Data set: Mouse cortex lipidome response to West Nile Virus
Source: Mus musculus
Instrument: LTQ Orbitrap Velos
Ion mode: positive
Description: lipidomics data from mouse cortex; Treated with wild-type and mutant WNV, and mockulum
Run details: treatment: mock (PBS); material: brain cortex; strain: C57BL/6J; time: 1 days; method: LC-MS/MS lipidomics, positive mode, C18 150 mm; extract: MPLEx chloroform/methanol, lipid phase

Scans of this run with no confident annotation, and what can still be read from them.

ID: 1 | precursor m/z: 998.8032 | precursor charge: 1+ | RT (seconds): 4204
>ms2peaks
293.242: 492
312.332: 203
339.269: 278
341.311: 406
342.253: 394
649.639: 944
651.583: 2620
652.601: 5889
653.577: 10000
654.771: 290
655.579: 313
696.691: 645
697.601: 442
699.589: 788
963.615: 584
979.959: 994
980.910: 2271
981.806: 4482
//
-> Best ion formula, uncertain: C65H106NO6+. What was isolated is the M+2 isotope of that ion.

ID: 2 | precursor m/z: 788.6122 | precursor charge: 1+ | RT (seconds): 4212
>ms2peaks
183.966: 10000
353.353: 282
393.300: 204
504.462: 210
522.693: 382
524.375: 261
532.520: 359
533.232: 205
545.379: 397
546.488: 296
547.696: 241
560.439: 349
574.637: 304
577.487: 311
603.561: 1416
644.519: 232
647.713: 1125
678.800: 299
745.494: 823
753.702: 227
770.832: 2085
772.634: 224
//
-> Best ion formula, uncertain: C44H87NO8P+.

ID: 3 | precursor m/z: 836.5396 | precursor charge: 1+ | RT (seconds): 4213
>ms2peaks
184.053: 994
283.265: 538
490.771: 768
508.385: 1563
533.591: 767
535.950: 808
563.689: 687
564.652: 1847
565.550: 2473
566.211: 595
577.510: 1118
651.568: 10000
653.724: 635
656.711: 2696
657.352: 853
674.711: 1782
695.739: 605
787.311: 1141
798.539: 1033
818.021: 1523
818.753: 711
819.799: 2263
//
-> The ion is C46H79NO10P+. A better scan would help confirm this.

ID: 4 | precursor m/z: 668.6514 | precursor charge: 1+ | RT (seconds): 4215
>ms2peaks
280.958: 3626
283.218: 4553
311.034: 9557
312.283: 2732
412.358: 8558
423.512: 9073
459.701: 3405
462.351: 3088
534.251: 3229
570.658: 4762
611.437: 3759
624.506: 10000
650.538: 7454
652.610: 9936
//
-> Best ion formula, uncertain: C42H86NO4+.

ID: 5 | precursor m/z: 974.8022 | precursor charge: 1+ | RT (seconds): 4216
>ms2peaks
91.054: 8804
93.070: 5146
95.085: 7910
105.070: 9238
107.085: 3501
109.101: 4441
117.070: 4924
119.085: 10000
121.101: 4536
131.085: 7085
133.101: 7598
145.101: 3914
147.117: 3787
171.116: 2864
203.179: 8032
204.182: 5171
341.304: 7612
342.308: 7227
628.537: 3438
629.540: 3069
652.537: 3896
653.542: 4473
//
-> The ion is C63H106NO6+. What was isolated is the M+2 isotope of that ion.

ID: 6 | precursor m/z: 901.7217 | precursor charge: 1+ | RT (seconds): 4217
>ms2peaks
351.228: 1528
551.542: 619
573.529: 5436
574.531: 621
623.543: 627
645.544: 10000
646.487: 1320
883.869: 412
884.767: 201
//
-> Best ion formula, uncertain: C57H98NaO6+.
Peak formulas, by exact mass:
  351.228 C22H32NaO2+

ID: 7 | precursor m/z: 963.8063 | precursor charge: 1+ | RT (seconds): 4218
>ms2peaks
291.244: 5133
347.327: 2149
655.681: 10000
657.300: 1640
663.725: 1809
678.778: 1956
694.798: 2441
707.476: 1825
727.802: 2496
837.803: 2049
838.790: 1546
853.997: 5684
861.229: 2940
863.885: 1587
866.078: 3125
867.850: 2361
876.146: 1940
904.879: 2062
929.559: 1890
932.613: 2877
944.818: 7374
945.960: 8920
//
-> Best ion formula, uncertain: C61H107N2O6+. Another ion of the same compound would help confirm this.

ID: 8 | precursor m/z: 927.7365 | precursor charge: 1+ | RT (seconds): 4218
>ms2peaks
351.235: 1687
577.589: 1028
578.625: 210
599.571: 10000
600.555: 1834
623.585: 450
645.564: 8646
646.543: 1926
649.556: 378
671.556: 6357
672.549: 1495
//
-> Best ion formula, uncertain: C59H100NaO6+.
Peak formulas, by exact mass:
  672.549 C46H72O3+•
  599.571 C39H76NaO2+
  577.589 C39H77O2+
